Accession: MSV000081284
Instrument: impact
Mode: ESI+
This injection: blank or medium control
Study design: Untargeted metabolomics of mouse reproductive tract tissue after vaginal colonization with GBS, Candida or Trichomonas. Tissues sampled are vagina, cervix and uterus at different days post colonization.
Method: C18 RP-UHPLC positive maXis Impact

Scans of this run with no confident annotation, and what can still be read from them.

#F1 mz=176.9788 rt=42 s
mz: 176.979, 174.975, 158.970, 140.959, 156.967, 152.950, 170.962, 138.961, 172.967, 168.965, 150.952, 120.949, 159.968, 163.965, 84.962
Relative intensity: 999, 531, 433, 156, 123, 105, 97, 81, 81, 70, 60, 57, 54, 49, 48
Likely inorganic or metal-containing ion.

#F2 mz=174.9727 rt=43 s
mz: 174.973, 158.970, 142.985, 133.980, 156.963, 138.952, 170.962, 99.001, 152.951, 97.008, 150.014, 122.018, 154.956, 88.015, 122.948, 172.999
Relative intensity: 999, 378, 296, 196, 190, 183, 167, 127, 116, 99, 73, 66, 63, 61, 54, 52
Likely inorganic or metal-containing ion.

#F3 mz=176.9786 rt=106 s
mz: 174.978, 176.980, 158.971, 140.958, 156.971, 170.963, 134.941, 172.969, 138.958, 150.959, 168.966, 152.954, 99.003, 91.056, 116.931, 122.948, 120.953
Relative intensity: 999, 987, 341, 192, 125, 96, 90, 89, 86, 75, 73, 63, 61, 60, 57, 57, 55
Likely inorganic or metal-containing ion.

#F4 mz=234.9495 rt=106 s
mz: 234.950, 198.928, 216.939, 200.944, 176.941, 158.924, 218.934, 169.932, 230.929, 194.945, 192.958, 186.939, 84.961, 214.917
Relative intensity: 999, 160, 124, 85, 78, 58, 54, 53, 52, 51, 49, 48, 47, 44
Likely inorganic or metal-containing ion.

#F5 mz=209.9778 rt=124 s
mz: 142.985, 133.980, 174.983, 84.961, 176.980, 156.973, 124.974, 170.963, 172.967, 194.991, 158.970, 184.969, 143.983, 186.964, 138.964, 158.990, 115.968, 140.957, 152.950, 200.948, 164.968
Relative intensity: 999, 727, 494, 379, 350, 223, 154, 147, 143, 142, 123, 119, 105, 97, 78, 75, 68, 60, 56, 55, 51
Likely inorganic or metal-containing ion.

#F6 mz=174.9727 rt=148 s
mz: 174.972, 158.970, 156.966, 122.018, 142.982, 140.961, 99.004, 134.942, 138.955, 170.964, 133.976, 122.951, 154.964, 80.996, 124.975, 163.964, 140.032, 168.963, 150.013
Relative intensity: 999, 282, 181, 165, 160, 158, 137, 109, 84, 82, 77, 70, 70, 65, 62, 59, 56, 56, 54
Likely inorganic or metal-containing ion.

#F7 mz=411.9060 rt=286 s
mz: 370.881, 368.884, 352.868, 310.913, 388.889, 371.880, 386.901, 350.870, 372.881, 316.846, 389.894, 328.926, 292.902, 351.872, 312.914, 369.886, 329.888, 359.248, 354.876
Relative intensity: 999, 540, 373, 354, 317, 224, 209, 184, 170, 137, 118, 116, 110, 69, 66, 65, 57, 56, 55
Likely inorganic or metal-containing ion.

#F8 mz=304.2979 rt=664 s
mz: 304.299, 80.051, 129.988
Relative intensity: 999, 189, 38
Ion formula probably C21H38N+. This scan alone may not settle the call.
